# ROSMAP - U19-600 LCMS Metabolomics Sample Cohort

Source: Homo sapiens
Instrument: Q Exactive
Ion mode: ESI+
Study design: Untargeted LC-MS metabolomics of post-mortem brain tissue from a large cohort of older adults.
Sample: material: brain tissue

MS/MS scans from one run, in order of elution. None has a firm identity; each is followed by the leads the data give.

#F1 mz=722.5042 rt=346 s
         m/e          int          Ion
     57.0707           15      C4H9+
     71.0862           31     C5H11+
     85.1018           21     C6H13+
     87.0446           32    C4H7O2+
     89.0603          100    C4H9O2+
    121.0651           18     C8H9O+
    131.0701            8   C6H11O3+
    133.0861           66   C6H13O3+
    147.0803           10   C10H11O+
    177.1125           11   C8H17O4+
    184.0738           13  C9H12O4+•
    247.2051           20
    291.2321           12  C19H31O2+
    292.2343            6
ID: [M+NH4]+ of C37H68O12; a weak lead is CCCCCCCCCc1ccc(OCCOCCOCCOCCOCCOCCOCCOCCOCCOCCOCCO)cc1 or something close to it. Likely class: Phenol ethers. (p = 0.52).
Possible structures for C37H68O12 [M+NH4]+ (probability): CCCCCCCCCc1ccc(OCCOCCOCCOCCOCCOCCOCCOCCOCCOCCOCCO)cc1: 0.37 | CCCCCCC(C)(C)c1ccc(OCCOCCOCCOCCOCCOCCOCCOCCOCCOCCOCCO)cc1: 0.11 | CCC(C)CCC(CC)c1ccc(OCCOCCOCCOCCOCCOCCOCCOCCOCCOCCOCCO)cc1: 0.06 | something else: 0.46

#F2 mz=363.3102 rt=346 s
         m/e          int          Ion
     57.0707           65      C4H9+
     71.0862           45     C5H11+
     80.9485           13
     85.1018           34     C6H13+
     86.1053            6
     89.0603          100
     90.9772           32
     91.8866           10
     91.8891            8
    133.0861           27
    158.9642           15
    195.1231           25   C8H19O5+
    227.2006            8
    241.2164           16
ID: [M+H]+ of C20H42O5; a weak lead is 3,6,9,12-Tetraoxatetracosan-1-ol, CCCCCCCCCCCCOCCOCCOCCOCCO or something close to it. Likely class: Organooxygen compounds. (p = 0.59).
Possible structures for C20H42O5 [M+H]+ (probability): 3,6,9,12-Tetraoxatetracosan-1-ol, CCCCCCCCCCCCOCCOCCOCCOCCO: 0.59 | 2-[2-[2-[2-(3-methylundecoxy)ethoxy]ethoxy]ethoxy]ethanol, CCCCCCCCC(C)CCOCCOCCOCCOCCO: 0.04 | 2-[2-[2-[2-(5-methylundecoxy)ethoxy]ethoxy]ethoxy]ethanol, CCCCCCC(C)CCCCOCCOCCOCCOCCO: 0.03 | something else: 0.34

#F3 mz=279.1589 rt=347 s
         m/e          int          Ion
     57.0707           18      C4H9+
    149.0234          100    C8H5O3+
    150.0268           10
ID: [M+H]+ of C16H22O4; a weak lead is Dibutyl phthalate, CCCCOC(=O)c1ccccc1C(=O)OCCCC or something close to it. Likely class: Benzene and substituted derivatives. (p = 0.67).
Possible structures for C16H22O4 [M+H]+ (probability): Dibutyl phthalate, CCCCOC(=O)c1ccccc1C(=O)OCCCC: 0.67 | Diisobutyl phthalate, CC(C)COC(=O)c1ccccc1C(=O)OCC(C)C: 0.08 | something else: 0.25

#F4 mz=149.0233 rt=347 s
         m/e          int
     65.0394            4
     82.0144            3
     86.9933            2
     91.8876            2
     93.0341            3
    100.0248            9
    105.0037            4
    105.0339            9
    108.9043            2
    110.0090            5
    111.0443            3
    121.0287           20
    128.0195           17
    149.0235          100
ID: Composition C8H5O3+; not identified further. Possibly formed in the source.

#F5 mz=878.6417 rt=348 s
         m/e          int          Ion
     57.0707           40      C4H9+
     69.0705            5      C5H9+
     71.0862           33     C5H11+
     73.0654           11     C4H9O+
     85.1018           23     C6H13+
     87.0446           23    C4H7O2+
     89.0603          100    C4H9O2+
    117.0913           11   C6H13O2+
    131.0704            4   C6H11O3+
    133.0860           47   C6H13O3+
    177.1121            9   C8H17O4+
ID: [M+NH4]+ of C43H88O16; a weak lead is CCCCCCCCCCCCCOCCOCCOCCOCCOCCOCCOCCOCCOCCOCCOCCOCCOCCOCCOCCO or something close to it. Likely class: Organooxygen compounds. (p = 0.51).
Possible structures for C43H88O16 [M+NH4]+ (probability): CCCCCCCCCCCCCOCCOCCOCCOCCOCCOCCOCCOCCOCCOCCOCCOCCOCCOCCOCCO: 0.28 | CC(C)CCCCCCCCCCOCCOCCOCCOCCOCCOCCOCCOCCOCCOCCOCCOCCOCCOCCOCCO: 0.07 | something else: 0.65

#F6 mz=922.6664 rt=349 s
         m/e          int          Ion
     57.0707           38      C4H9+
     69.0706            5      C5H9+
     71.0862           37     C5H11+
     73.0655            9     C4H9O+
     85.1018           32     C6H13+
     87.0446           21    C4H7O2+
     89.0603          100    C4H9O2+
     91.8875            5
     99.1173            5     C7H15+
    117.0914           12   C6H13O2+
    133.0860           50   C6H13O3+
    177.1123           11   C8H17O4+
ID: [M+NH4]+ of C45H92O17; a weak lead is CCCCCCCCCCCCCOCCOCCOCCOCCOCCOCCOCCOCCOCCOCCOCCOCCOCCOCCOCCOCCO or something close to it. (p = 0.51).
Possible structures for C45H92O17 [M+NH4]+ (probability): CCCCCCCCCCCCCOCCOCCOCCOCCOCCOCCOCCOCCOCCOCCOCCOCCOCCOCCOCCOCCO: 0.33 | CC(C)CCCCCCCCCCOCCOCCOCCOCCOCCOCCOCCOCCOCCOCCOCCOCCOCCOCCOCCOCCO: 0.09 | something else: 0.58

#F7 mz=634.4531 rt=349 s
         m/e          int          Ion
     57.0706           16      C4H9+
     71.0863           24     C5H11+
     85.1018           16     C6H13+
     87.0447           20    C4H7O2+
     89.0602          100    C4H9O2+
    121.0650           14     C8H9O+
    133.0860           51   C6H13O3+
    165.0911           12  C10H13O2+
    177.1119           12   C8H17O4+
    184.0735           15  C9H12O4+•
    247.2058           15   C17H27O+
    291.2317           18
    335.2572            9
    541.6768            6
ID: Tentatively Nonoxynol-9, CCCCCCCCCc1ccc(OCCOCCOCCOCCOCCOCCOCCOCCOCCO)cc1 (C33H60O10, [M+NH4]+). (p = 0.52).
Possible structures for C33H60O10 [M+NH4]+ (probability): Nonoxynol-9, CCCCCCCCCc1ccc(OCCOCCOCCOCCOCCOCCOCCOCCOCCO)cc1: 0.52 | CCCCCCC(C)(C)c1ccc(OCCOCCOCCOCCOCCOCCOCCOCCOCCO)cc1: 0.08 | CCC(C)CC(C)(CC)c1ccc(OCCOCCOCCOCCOCCOCCOCCOCCOCCO)cc1: 0.06 | CCC(C)CCC(CC)c1ccc(OCCOCCOCCOCCOCCOCCOCCOCCOCCO)cc1: 0.06 | something else: 0.28

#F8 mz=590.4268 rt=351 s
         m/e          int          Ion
     57.0707           13      C4H9+
     71.0862           30     C5H11+
     85.1018           13     C6H13+
     87.0447           17    C4H7O2+
     89.0603          100
     91.8883           15
    121.0650           30     C8H9O+
    133.0861           51
    149.0966           10   C10H13O+
    165.0911           18  C10H13O2+
    177.1118           15
    247.2058           12   C17H27O+
    291.2323           33  C19H31O2+
    461.7738            9
ID: [M+NH4]+ of C31H56O9; a weak lead is CCCCCCCCCc1ccc(OCCOCCOCCOCCOCCOCCOCCOCCO)cc1 or something close to it. Likely class: Phenol ethers. (p = 0.52).
Possible structures for C31H56O9 [M+NH4]+ (probability): CCCCCCCCCc1ccc(OCCOCCOCCOCCOCCOCCOCCOCCO)cc1: 0.42 | CCCCCCC(C)(C)c1ccc(OCCOCCOCCOCCOCCOCCOCCOCCO)cc1: 0.07 | CCC(C)CCC(CC)c1ccc(OCCOCCOCCOCCOCCOCCOCCOCCO)cc1: 0.03 | something else: 0.48

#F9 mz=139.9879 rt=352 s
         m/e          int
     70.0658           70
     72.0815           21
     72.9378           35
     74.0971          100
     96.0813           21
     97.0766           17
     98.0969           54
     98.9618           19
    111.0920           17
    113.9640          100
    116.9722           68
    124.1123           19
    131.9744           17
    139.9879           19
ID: Likely inorganic or metal-containing ion. A better scan would help confirm this. (p = 0.78)

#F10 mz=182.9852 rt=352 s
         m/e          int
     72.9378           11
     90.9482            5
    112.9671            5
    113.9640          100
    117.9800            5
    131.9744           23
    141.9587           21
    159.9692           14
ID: Likely inorganic or metal-containing ion. (p = 0.80)

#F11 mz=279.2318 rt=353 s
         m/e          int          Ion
     57.0707           32      C4H9+
     67.0549           58      C5H7+
     69.0706           78      C5H9+
     81.0705           69      C6H9+
     83.0861           42     C6H11+
     93.0704           49      C7H9+
     95.0860           75     C7H11+
    107.0859           47     C8H11+
    109.1016           45     C8H13+
    121.1014           40     C9H13+
    135.1170           50    C10H15+
    149.0233          100
    153.1275           60   C10H17O+
    279.2317           37  precursor
ID: Composition C18H31O2+; not identified further. Likely class: Fatty Acyls. (p = 1.00)

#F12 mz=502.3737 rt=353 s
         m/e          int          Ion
     57.0707           19      C4H9+
     71.0862           27     C5H11+
     85.1018           24     C6H13+
     87.0446            7    C4H7O2+
     89.0602          100
    121.0650           44     C8H9O+
    133.0859           50
    147.0804           10   C10H11O+
    165.0911           29  C10H13O2+
    177.1124            8
    247.2059           16   C17H27O+
    279.2318            8  C18H31O2+
    291.2321           20
    359.2059           22
ID: [M+NH4]+ of C27H48O7; a weak lead is CCCCCCCCCc1ccc(OCCOCCOCCOCCOCCOCCO)cc1 or something close to it. Likely class: Benzene and substituted derivatives. (p = 0.51).
Possible structures for C27H48O7 [M+NH4]+ (probability): CCCCCCC(C)(C)c1ccc(OCCOCCOCCOCCOCCOCCO)cc1: 0.21 | CCCCCCCCCc1ccc(OCCOCCOCCOCCOCCOCCO)cc1: 0.14 | something else: 0.65

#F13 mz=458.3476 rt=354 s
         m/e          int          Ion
     57.0707           16      C4H9+
     71.0861           41     C5H11+
     85.1017           29     C6H13+
     89.0602          100
    119.0857           23     C9H11+
    121.0650           63     C8H9O+
    133.0859           56
    135.0804           12    C9H11O+
    165.0910           39  C10H13O2+
    177.1126           12
    209.1167           21
    247.2053           11
    315.1798           57
    316.1838            9
ID: [M+NH4]+ of C25H44O6; a weak lead is CCCCCCCCCc1ccc(OCCOCCOCCOCCOCCO)cc1 or something close to it. Likely class: Benzene and substituted derivatives. (p = 0.51).
Possible structures for C25H44O6 [M+NH4]+ (probability): CCCCCCCCCc1ccc(OCCOCCOCCOCCOCCO)cc1: 0.17 | CCCCCCC(C)(C)c1ccc(OCCOCCOCCOCCOCCO)cc1: 0.13 | something else: 0.70

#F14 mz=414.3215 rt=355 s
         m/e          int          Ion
     57.0707           18      C4H9+
     71.0862           41     C5H11+
     85.1017           30     C6H13+
     89.0602           55
     90.9772            9
     93.0703            8      C7H9+
    119.0857           20     C9H11+
    121.0650           52     C8H9O+
    133.0859           24
    165.0908           39  C10H13O2+
    209.1169            8
    271.1538          100
    272.1574           18
    397.2948            6
ID: Composition C23H44NO5+; not identified further. (p = 1.00)

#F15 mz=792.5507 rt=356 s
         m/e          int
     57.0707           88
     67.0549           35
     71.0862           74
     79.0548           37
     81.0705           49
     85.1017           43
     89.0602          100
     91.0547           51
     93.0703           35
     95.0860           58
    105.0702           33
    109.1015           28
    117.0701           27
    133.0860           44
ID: Small ions: 133.0860 C6H13O3+, 117.0701 C9H9+, 109.1015 C8H13+, 105.0702 C8H9+, 95.0860 C7H11+, 93.0703 C7H9+, 91.0547 C7H7+, 89.0602 C4H9O2+, 85.1017 C6H13+, 81.0705 C6H9+, 79.0548 C6H7+, 71.0862 C5H11+, 67.0549 C5H7+. Often a marker: 133.0860 (polyethylene glycol unit), 91.0547 (benzyl or tropylium), 89.0602 (polyethylene glycol unit); isomers are possible. No formula scored well. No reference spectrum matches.

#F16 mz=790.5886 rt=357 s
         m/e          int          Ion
     57.0707           36      C4H9+
     69.0706            5      C5H9+
     71.0862           33     C5H11+
     73.0654            8     C4H9O+
     81.0705            4      C6H9+
     85.1017           25     C6H13+
     87.0446           15    C4H7O2+
     89.0602          100    C4H9O2+
     95.0861            6     C7H11+
     97.1016            5     C7H13+
    117.0913           10   C6H13O2+
    133.0860           52   C6H13O3+
    177.1122            9   C8H17O4+
    184.0734           11  C9H12O4+•
ID: Ion C39H84NO14+, likely [M+NH4]+ of C39H80O14; structure open. Likely class: Organooxygen compounds. (p = 0.89).
Possible structures for C39H80O14 [M+NH4]+ (probability): CCCCCCCCCCCCCOCCOCCOCCOCCOCCOCCOCCOCCOCCOCCOCCOCCOCCO: 0.26 | CC(C)CCCCCCCCCCOCCOCCOCCOCCOCCOCCOCCOCCOCCOCCOCCOCCOCCO: 0.05 | something else: 0.69

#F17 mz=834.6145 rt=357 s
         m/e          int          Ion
     57.0707           37      C4H9+
     69.0706            5      C5H9+
     71.0862           35     C5H11+
     73.0655            9     C4H9O+
     85.1018           22     C6H13+
     87.0446           18    C4H7O2+
     89.0602          100    C4H9O2+
     90.0636            4
    117.0913            9   C6H13O2+
    131.0703            4   C6H11O3+
    133.0860           50   C6H13O3+
    177.1122           12   C8H17O4+
    184.0733           13  C9H12O4+•
ID: Ion C41H88NO15+, likely [M+NH4]+ of C41H84O15; structure open. Likely class: Organooxygen compounds. (p = 0.83).
Possible structures for C41H84O15 [M+NH4]+ (probability): CCCCCCCCCCCCCOCCOCCOCCOCCOCCOCCOCCOCCOCCOCCOCCOCCOCCOCCO: 0.28 | CC(C)CCCCCCCCCCOCCOCCOCCOCCOCCOCCOCCOCCOCCOCCOCCOCCOCCOCCO: 0.06 | something else: 0.66

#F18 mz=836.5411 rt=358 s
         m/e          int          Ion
     57.0707           58      C4H9+
     67.0549           23      C5H7+
     71.0862           47     C5H11+
     79.0548           17      C6H7+
     81.0705           21      C6H9+
     85.1017           36     C6H13+
     87.0446           20    C4H7O2+
     89.0602          100
     91.0547           23      C7H7+
     93.0703           16      C7H9+
     95.0860           30     C7H11+
    105.0703           15      C8H9+
    133.0861           41
    184.0733           40 C5H15NO4P+
ID: A weak lead: PS 40:6, C46H78NO10P, [M+H]+. The call may need more than this one scan. (p = 0.52)

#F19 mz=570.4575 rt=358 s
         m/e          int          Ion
     57.0707           46      C4H9+
     69.0706            5      C5H9+
     71.0862           44     C5H11+
     73.0654            5     C4H9O+
     85.1017           29     C6H13+
     87.0446            5    C4H7O2+
     89.0602          100    C4H9O2+
     90.0636            4
    111.1171            4     C8H15+
    117.0912            6   C6H13O2+
    133.0860           57   C6H13O3+
    134.0893            4
    177.1121           15   C8H17O4+
ID: [M+NH4]+ of C29H60O9; a weak lead is CCCCCCCCCCCCCOCCOCCOCCOCCOCCOCCOCCOCCO or something close to it. Likely class: Organooxygen compounds. (p = 0.52).
Possible structures for C29H60O9 [M+NH4]+ (probability): CCCCCCCCCCCCCOCCOCCOCCOCCOCCOCCOCCOCCO: 0.41 | CC(C)CCCCCCCCCCOCCOCCOCCOCCOCCOCCOCCOCCO: 0.10 | something else: 0.49

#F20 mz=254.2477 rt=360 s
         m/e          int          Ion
     55.0550           30      C4H7+
     57.0707           43      C4H9+
     69.0706           75      C5H9+
     81.0705           39      C6H9+
     83.0861           88     C6H11+
     95.0860           35     C7H11+
     97.1016           69     C7H13+
    114.0916           29   C6H12NO+
    121.1014           30     C9H13+
    135.1169           38    C10H15+
    149.1325           29
    219.2107           51 C16H27+ loss of H2O + NH3
    237.2212           36 C16H29O+ loss of NH3
    254.2477          100  precursor
ID: Ion C16H32NO+, likely [M+H]+ of C16H31NO; structure open. Likely class: Fatty Acyls. (p = 0.75)

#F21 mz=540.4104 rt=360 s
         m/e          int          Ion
     57.0707           43      C4H9+
     59.0499           11     C3H7O+
     69.0705            5      C5H9+
     71.0862           36     C5H11+
     85.1018           25     C6H13+
     87.0446           22    C4H7O2+
     89.0603           35    C4H9O2+
    103.0394          100    C4H7O3+
    103.0757           19   C5H11O2+
    104.0427            6
    131.0703            7   C6H11O3+
    133.0860           25   C6H13O3+
    147.0652            7   C6H11O4+
    341.1802            4
ID: [M+NH4]+ of C27H54O9; a weak lead is CCCCCCCCCCCCCOCCOCCOCCOCCOCCOCCOCC(=O)O or something close to it. Likely class: Carboxylic acids and derivatives. (p = 0.67).
Possible structures for C27H54O9 [M+NH4]+ (probability): CCCCCCCCCCCCCOCCOCCOCCOCCOCCOCCOCC(=O)O: 0.67 | something else: 0.33

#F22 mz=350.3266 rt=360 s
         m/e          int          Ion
     57.0707          100      C4H9+
     58.0740            5
     71.0862           91     C5H11+
     72.0896            5
     85.1017           69     C6H13+
     86.1051            4
     89.0602           74
     99.1172            5     C7H15+
    107.0706            4   C4H11O3+
    133.0859           25
    151.0965           99   C6H15O4+
    152.0999            6
    333.2999           31
    334.3027            5
ID: [M+NH4]+ of C19H40O4; a weak lead is 2-[2-(2-tridecoxyethoxy)ethoxy]ethanol, CCCCCCCCCCCCCOCCOCCOCCO or something close to it. Likely class: Organooxygen compounds. (p = 0.58).
Possible structures for C19H40O4 [M+NH4]+ (probability): 2-[2-(2-tridecoxyethoxy)ethoxy]ethanol, CCCCCCCCCCCCCOCCOCCOCCO: 0.58 | 2-[2-[2-(11-methyldodecoxy)ethoxy]ethoxy]ethanol, CC(C)CCCCCCCCCCOCCOCCOCCO: 0.07 | something else: 0.35

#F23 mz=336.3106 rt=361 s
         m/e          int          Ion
     57.0707            5      C4H9+
     89.0602           74
     90.0636            7
    107.0706            4   C4H11O3+
    133.0861           11
    151.0965          100   C6H15O4+
    152.0999            7
ID: [M+NH4]+ of C18H38O4; probably Triethylene Glycol Monododecyl Ether, CCCCCCCCCCCCOCCOCCOCCO or a near isomer. Likely class: Organooxygen compounds. (p = 0.78).
Possible structures for C18H38O4 [M+NH4]+ (probability): Triethylene Glycol Monododecyl Ether, CCCCCCCCCCCCOCCOCCOCCO: 0.78 | 2-[2-(2-dodecan-2-yloxyethoxy)ethoxy]ethanol, CCCCCCCCCCC(C)OCCOCCOCCO: 0.05 | 2-[2-(2-dodecan-3-yloxyethoxy)ethoxy]ethanol, CCCCCCCCCC(CC)OCCOCCOCCO: 0.04 | something else: 0.13

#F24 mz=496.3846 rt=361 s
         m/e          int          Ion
     57.0707           43      C4H9+
     59.0499           17     C3H7O+
     71.0862           47     C5H11+
     85.1017           22     C6H13+
     87.0446           18    C4H7O2+
     89.0602           35    C4H9O2+
    103.0394          100    C4H7O3+
    103.0757           21   C5H11O2+
    131.0705           10   C6H11O3+
    133.0859           20   C6H13O3+
    147.0653           10   C6H11O4+
    147.1015           17   C7H15O3+
    177.1122            7   C8H17O4+
    297.1543           10
ID: [M+NH4]+ of C25H50O8; a weak lead is CCCCCCCCCCCCCOCCOCCOCCOCCOCCOCC(=O)O or something close to it. Likely class: Carboxylic acids and derivatives. (p = 0.60).
Possible structures for C25H50O8 [M+NH4]+ (probability): CCCCCCCCCCCCCOCCOCCOCCOCCOCCOCC(=O)O: 0.60 | something else: 0.40

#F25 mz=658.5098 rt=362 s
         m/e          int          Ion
     57.0707           38      C4H9+
     71.0862           34     C5H11+
     73.0654            7     C4H9O+
     85.1017           20     C6H13+
     87.0446            9    C4H7O2+
     89.0602          100    C4H9O2+
     90.0635            4
    117.0912            6   C6H13O2+
    133.0860           52   C6H13O3+
    177.1121           11   C8H17O4+
ID: [M+NH4]+ of C33H68O11; a weak lead is C13-Alcohol-10-ethoxylate, CCCCCCCCCCCCCOCCOCCOCCOCCOCCOCCOCCOCCOCCOCCO or something close to it. Likely class: Organooxygen compounds. (p = 0.52).
Possible structures for C33H68O11 [M+NH4]+ (probability): C13-Alcohol-10-ethoxylate, CCCCCCCCCCCCCOCCOCCOCCOCCOCCOCCOCCOCCOCCOCCO: 0.38 | CC(C)CCCCCCCCCCOCCOCCOCCOCCOCCOCCOCCOCCOCCOCCO: 0.04 | something else: 0.58

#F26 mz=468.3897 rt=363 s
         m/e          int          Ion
     57.0707           22      C4H9+
     71.0862           23     C5H11+
     85.1017           15     C6H13+
     89.0602          100
     90.0636            5
    133.0860           44
    134.0893            5
    177.1121           15
    195.1231            5   C8H19O5+
    257.2475            5  C16H33O2+
    283.1751           14  C12H27O7+
    385.1788            7
    417.2997            5
ID: [M+NH4]+ of C24H50O7; a weak lead is Hexaethylene glycol monododecyl ether, CCCCCCCCCCCCOCCOCCOCCOCCOCCOCCO or something close to it. Likely class: Organooxygen compounds. (p = 0.55).
Possible structures for C24H50O7 [M+NH4]+ (probability): Hexaethylene glycol monododecyl ether, CCCCCCCCCCCCOCCOCCOCCOCCOCCOCCO: 0.55 | something else: 0.45

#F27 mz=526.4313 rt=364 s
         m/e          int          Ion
     57.0707           37      C4H9+
     71.0862           36     C5H11+
     73.0654            4     C4H9O+
     85.1017           25     C6H13+
     89.0602          100
     90.0636            4
    133.0860           65
    177.1121           14
    327.2011           13
ID: [M+NH4]+ of C27H56O8; a weak lead is CCCCCCCCCCCCCOCCOCCOCCOCCOCCOCCOCCO or something close to it. Likely class: Organooxygen compounds. (p = 0.69).
Possible structures for C27H56O8 [M+NH4]+ (probability): CCCCCCCCCCCCCOCCOCCOCCOCCOCCOCCOCCO: 0.69 | CC(C)CCCCCCCCCCOCCOCCOCCOCCOCCOCCOCCO: 0.04 | something else: 0.27

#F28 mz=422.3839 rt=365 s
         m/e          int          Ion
     57.0707           42      C4H9+
     71.0862           37     C5H11+
     85.1017           22     C6H13+
     89.0603          100
     90.0637            5
    133.0860           48
    151.0966            5   C6H15O4+
    177.1122            7
    195.1228           20   C8H19O5+
    239.1488           14
    377.3262           18
    378.3286            6
    407.3362            6
ID: [M+NH4]+ of C23H48O5; a weak lead is 2-[2-[2-(2-pentadecoxyethoxy)ethoxy]ethoxy]ethanol, CCCCCCCCCCCCCCCOCCOCCOCCOCCO or something close to it. Likely class: Organooxygen compounds. (p = 0.58).
Possible structures for C23H48O5 [M+NH4]+ (probability): 2-[2-[2-(2-pentadecoxyethoxy)ethoxy]ethoxy]ethanol, CCCCCCCCCCCCCCCOCCOCCOCCOCCO: 0.58 | something else: 0.42

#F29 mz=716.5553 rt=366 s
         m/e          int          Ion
     57.0707           44      C4H9+
     69.0707            8      C5H9+
     71.0862           47     C5H11+
     73.0655            7     C4H9O+
     83.0862            4     C6H11+
     85.1018           25     C6H13+
     87.0446           17    C4H7O2+
     89.0603          100    C4H9O2+
     90.0636            7
    103.0393           17    C4H7O3+
    117.0912           11   C6H13O2+
    133.0860           56   C6H13O3+
    177.1121           11   C8H17O4+
    184.0733           26  C9H12O4+•
ID: [M+NH4]+ of C36H74O12; a weak lead is CCCCCCCCCCCCCCOCCOCCOCCOCCOCCOCCOCCOCCOCCOCCOCCO or something close to it. Likely class: Organooxygen compounds. (p = 0.55).
Possible structures for C36H74O12 [M+NH4]+ (probability): CCCCCCCCCCCCCCOCCOCCOCCOCCOCCOCCOCCOCCOCCOCCOCCO: 0.55 | something else: 0.45
